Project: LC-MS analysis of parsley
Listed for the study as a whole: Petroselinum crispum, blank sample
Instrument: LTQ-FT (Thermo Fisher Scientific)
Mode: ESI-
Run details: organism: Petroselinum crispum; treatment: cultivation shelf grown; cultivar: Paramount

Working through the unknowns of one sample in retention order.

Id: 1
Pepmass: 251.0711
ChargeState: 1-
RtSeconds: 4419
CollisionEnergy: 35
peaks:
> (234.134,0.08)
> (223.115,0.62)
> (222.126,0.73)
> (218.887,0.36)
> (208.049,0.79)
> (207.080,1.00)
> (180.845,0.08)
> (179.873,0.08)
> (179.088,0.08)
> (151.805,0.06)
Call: Tentative composition C16H11O3-.

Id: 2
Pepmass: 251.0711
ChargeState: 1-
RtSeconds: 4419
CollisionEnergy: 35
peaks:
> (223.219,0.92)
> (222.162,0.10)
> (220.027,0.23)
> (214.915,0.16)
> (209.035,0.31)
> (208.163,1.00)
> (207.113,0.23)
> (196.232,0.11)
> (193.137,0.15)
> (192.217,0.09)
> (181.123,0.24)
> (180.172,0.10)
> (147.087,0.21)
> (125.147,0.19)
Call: Tentative composition C16H11O3-. A better scan would help confirm this. Some main peaks are unassigned, so the spectrum may be mixed.

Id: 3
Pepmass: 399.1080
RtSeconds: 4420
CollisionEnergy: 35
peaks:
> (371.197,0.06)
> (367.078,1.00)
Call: Tentative composition C21H19O8-. Some main peaks are unassigned, so the spectrum may be mixed.

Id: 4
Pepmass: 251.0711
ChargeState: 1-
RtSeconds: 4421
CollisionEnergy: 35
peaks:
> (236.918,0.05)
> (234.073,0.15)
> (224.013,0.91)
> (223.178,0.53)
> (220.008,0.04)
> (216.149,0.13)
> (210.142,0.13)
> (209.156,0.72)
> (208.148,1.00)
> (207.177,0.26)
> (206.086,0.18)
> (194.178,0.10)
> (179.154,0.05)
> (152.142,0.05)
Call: Tentative composition C16H11O3-. A better scan would help confirm this. Some main peaks are unassigned, so the spectrum may be mixed.

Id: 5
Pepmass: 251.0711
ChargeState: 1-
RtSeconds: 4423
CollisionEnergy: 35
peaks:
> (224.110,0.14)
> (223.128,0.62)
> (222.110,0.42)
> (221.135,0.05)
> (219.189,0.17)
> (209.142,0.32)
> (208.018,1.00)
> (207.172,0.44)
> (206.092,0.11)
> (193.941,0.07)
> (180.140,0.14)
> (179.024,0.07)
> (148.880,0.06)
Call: Tentative composition C16H11O3-. A better scan would help confirm this.

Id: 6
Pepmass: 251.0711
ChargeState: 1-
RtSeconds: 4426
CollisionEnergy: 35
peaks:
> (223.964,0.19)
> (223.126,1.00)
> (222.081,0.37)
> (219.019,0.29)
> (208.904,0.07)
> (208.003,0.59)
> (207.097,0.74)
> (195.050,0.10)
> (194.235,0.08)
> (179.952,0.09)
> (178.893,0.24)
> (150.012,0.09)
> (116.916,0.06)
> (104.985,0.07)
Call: Tentative composition C16H11O3-. A better scan would help confirm this.

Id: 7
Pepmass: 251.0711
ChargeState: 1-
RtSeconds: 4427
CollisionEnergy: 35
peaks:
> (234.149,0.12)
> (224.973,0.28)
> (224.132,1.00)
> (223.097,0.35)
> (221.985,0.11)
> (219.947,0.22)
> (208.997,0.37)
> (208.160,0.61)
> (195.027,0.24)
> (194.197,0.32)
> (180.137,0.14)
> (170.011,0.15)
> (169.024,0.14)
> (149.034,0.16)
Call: Tentative composition C16H11O3-. A better scan would help confirm this. Some main peaks are unassigned, so the spectrum may be mixed.

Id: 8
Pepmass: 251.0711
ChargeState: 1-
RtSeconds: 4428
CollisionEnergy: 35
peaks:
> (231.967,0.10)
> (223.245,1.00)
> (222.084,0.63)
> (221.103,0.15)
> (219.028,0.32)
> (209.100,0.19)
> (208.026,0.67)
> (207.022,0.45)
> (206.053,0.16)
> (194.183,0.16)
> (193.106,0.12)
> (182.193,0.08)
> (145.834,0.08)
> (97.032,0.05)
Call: Tentative composition C16H11O3-. A better scan would help confirm this.

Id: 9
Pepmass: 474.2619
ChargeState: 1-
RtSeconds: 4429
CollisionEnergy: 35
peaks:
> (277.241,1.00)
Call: Probably LPE 18:3, C23H42NO7P, as [M-H]-. A better scan would help confirm this. Estimated probability 0.70.
Annotated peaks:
- 277.241 C18H31NO-•

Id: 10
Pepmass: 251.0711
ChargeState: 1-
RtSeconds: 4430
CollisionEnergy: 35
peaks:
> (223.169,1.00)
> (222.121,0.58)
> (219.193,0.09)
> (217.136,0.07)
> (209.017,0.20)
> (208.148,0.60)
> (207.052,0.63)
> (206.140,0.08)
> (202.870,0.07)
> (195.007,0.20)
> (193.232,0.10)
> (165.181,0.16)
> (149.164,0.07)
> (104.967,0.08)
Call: Tentative composition C16H11O3-. A better scan would help confirm this.

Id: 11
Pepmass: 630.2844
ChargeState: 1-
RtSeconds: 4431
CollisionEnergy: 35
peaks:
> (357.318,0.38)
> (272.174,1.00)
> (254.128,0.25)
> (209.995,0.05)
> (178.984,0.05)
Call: Formula candidates: C32H44N3O8S- (77% of fragment height). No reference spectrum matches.

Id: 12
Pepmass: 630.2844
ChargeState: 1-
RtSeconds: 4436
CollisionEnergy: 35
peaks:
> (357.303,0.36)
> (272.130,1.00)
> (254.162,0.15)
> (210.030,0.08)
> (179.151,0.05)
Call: No confident formula. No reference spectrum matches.

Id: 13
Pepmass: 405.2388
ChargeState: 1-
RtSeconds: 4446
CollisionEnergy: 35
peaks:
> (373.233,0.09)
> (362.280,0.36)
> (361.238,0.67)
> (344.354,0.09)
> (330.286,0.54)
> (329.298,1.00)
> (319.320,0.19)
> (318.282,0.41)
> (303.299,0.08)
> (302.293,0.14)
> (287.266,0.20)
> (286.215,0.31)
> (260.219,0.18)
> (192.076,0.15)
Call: Tentative composition C22H33N2O5-. Some main peaks are unassigned, so the spectrum may be mixed.

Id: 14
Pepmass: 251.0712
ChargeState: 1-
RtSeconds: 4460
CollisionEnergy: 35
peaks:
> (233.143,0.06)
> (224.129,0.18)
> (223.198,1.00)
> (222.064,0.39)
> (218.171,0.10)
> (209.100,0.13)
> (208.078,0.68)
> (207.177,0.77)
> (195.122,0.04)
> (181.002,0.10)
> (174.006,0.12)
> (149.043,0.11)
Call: Tentative composition C16H11O3-. A better scan would help confirm this.

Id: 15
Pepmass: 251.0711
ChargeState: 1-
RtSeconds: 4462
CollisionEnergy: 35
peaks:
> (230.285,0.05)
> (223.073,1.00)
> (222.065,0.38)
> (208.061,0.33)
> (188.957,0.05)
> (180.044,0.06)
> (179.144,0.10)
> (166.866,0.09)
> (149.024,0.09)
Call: Likely formula C16H12O3 ([M-H]-, ion C16H11O3-).

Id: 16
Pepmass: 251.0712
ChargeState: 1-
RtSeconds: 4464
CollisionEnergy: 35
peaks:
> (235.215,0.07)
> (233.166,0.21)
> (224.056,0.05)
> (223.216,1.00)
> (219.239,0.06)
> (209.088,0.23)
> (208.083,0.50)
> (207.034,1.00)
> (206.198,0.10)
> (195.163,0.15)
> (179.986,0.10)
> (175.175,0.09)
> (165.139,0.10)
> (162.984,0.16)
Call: Tentative composition C16H11O3-. A better scan would help confirm this.

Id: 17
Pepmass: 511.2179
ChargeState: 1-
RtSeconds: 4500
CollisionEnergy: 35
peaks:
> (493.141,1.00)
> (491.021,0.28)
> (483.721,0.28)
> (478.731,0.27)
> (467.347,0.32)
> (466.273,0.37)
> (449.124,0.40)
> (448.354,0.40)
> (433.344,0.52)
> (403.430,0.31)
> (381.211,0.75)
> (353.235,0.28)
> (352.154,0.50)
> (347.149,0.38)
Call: Tentative composition C25H35O11-. Some main peaks are unassigned, so the spectrum may be mixed.

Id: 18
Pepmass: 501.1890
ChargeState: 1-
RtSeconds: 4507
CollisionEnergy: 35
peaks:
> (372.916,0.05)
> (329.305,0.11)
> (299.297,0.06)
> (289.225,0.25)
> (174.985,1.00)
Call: Formula candidates: C26H33N2O4S2- (61% of fragment height). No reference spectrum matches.

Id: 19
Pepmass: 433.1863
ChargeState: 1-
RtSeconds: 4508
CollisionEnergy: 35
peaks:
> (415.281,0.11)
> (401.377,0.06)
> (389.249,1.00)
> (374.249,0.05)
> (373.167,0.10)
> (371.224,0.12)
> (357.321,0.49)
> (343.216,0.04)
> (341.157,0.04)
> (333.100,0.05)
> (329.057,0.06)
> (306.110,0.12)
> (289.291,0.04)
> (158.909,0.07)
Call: Tentative composition C23H29O8-. Some main peaks are unassigned, so the spectrum may be mixed.

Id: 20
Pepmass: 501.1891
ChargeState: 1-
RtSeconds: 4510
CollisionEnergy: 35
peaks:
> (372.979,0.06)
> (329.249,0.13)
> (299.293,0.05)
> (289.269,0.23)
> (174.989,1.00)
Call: Formula candidates: C26H33N2O4S2- (50% of fragment height). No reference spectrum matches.

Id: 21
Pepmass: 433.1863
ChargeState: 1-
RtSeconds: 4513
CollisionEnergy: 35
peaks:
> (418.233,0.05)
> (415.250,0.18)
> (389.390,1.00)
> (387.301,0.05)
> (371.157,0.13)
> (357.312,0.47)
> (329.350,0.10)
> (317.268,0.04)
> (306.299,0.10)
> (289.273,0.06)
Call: Tentative composition C23H29O8-. Some main peaks are unassigned, so the spectrum may be mixed.

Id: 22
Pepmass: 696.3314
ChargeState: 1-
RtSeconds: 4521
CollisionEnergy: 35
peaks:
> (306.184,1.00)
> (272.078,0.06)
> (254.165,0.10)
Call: Formula candidates: C38H51NO9P- (78% of fragment height). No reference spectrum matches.

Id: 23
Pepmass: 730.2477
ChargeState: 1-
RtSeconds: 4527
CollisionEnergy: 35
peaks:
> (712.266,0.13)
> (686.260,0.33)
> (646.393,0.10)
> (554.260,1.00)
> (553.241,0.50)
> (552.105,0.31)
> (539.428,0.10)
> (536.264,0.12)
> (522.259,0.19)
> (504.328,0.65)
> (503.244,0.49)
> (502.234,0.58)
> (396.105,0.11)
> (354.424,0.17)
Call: Losses from the precursor: CO2 to 686.260. No confident formula. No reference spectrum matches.

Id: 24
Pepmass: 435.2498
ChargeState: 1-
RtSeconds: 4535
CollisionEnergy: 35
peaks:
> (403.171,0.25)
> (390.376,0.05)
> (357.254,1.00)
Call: Formula candidates: C23H35N2O6- (48% of fragment height). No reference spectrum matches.

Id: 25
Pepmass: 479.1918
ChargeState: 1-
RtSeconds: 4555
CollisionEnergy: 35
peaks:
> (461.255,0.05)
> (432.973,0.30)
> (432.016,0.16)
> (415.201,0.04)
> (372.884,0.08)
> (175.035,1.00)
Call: Tentative composition C24H31O10-. Some main peaks are unassigned, so the spectrum may be mixed.

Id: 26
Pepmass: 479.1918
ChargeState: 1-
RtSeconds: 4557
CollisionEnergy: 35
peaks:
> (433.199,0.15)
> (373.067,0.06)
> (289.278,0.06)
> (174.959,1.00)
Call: Tentative composition C24H31O10-. A better scan would help confirm this. Some main peaks are unassigned, so the spectrum may be mixed.

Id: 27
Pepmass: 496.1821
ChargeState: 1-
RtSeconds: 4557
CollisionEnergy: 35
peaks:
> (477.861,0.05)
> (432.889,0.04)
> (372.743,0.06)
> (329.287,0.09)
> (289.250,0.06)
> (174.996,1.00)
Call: Formula candidates: C19H36N3O6P2S- (44% of fragment height). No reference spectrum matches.

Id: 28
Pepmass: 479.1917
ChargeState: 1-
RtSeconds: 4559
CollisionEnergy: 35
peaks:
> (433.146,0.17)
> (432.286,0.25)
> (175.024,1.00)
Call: Tentative composition C24H31O10-. Estimated probability 0.67.
Annotated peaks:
- 175.024 C6H7O6-

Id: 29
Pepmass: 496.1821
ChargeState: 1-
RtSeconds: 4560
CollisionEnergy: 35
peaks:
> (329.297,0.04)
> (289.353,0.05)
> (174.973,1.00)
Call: Formula candidates: C23H30NO11- (34% of fragment height). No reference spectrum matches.
